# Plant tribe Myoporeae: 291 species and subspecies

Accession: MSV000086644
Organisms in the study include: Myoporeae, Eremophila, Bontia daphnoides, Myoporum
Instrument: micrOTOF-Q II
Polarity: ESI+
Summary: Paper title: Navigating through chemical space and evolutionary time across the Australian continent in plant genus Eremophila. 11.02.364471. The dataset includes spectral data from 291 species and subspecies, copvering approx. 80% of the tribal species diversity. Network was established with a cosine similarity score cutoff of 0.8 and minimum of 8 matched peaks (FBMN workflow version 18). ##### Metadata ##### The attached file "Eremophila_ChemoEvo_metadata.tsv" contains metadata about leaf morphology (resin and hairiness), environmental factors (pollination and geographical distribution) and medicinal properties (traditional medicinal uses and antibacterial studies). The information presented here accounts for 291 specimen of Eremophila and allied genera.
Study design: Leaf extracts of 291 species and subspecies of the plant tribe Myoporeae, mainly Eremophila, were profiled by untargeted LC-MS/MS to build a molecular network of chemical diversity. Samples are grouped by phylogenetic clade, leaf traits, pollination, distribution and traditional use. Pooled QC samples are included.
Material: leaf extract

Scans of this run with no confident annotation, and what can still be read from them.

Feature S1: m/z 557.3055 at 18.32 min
313.273 | 100 "C19H37O3+" / 239.237 | 91 "C16H31O+" / 314.277 | 26 / 83.049 | 18 "C5H7O+" / 331.286 | 17 "C19H39O4+" / 240.238 | 17 / 257.249 | 11 "C16H33O2+" / 109.100 | 6 "C8H13+" / 221.226 | 5 "C16H29+" / 95.087 | 5 / 71.085 | 5 "C5H11+" / 83.084 | 4 "C6H11+"
Interpretation: A weak lead: SQMG 16:0, C25H48O11S, [M+H]+.

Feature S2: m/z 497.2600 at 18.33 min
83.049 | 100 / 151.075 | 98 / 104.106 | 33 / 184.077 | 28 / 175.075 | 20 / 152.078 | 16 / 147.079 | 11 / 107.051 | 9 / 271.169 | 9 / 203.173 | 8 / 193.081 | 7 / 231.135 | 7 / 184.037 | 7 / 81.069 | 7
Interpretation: Small ions: 104.106 C5H14NO+.

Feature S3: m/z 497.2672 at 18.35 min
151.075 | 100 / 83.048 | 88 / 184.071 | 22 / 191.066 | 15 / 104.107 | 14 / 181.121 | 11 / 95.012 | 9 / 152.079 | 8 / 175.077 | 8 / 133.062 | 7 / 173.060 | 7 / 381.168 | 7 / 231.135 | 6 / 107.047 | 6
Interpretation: Small ions: 104.107 C5H14NO+. Tentative formulas, best first: C28H37N2O6+ (score 0.12, explains 86%).

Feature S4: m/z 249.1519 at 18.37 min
83.049 | 100 "C5H7O+ loss of C10H14O2" / 95.013 | 44 "C5H3O2+ loss of C10H18O" / 151.076 | 31 "C9H11O2+ loss of C6H10O" / 147.081 | 12 "C10H11O+ loss of C5H10O2" / 84.052 | 8 / 133.064 | 5 "C9H9O+ loss of C6H12O2" / 109.066 | 5 / 105.069 | 5 "C8H9+ loss of C7H12O3" / 121.101 | 4 "C9H13+ loss of C6H8O3" / 81.033 | 4 "C5H5O+ loss of C10H16O2"
Interpretation: C15H21O3+; most likely C15H20O3 as [M+H]+. No structure assigned.
Chance of each structure for C15H20O3 [M+H]+: Dehydrongaione, CC(C)=CC(=O)CC1(C)CCC(c2ccoc2)O1: 15% | 1-(furan-3-yl)-4,8-dimethylnon-7-ene-1,6-dione, CC(C)=CC(=O)CC(C)CCC(=O)c1ccoc1: 15% | CC(C)=CC(=O)C1C(C)CCC1(O)c1ccoc1: 5% | other: 65%

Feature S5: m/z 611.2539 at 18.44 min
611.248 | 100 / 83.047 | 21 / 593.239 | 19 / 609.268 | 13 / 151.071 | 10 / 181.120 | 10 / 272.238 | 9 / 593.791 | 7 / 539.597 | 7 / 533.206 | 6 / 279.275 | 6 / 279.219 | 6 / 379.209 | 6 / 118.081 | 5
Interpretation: Neutral losses: H2O to 593.239, C6H6 to 533.206.

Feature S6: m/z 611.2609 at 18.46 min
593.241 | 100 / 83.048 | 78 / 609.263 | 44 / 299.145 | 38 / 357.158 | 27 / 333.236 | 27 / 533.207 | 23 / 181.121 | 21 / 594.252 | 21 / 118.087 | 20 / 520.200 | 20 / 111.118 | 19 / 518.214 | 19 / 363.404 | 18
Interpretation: Neutral losses: C6H6 to 533.207. Small ions: 118.087 C5H12NO2+, 111.118 C8H15+.

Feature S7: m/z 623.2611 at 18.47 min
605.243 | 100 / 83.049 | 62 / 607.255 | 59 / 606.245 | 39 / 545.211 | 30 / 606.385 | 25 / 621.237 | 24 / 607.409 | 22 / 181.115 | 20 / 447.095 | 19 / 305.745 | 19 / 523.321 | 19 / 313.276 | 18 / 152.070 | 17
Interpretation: Neutral losses: H2O to 605.243, C6H6 to 545.211. Tentative formulas, best first: C27H43O16+ (score 0.17, explains 69%).

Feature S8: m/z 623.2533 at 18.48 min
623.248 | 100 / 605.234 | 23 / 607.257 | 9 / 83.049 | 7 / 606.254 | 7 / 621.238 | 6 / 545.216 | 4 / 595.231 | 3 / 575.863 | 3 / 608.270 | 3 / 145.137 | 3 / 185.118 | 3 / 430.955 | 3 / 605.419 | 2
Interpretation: Best ion formula, uncertain: C35H35N4O7+.
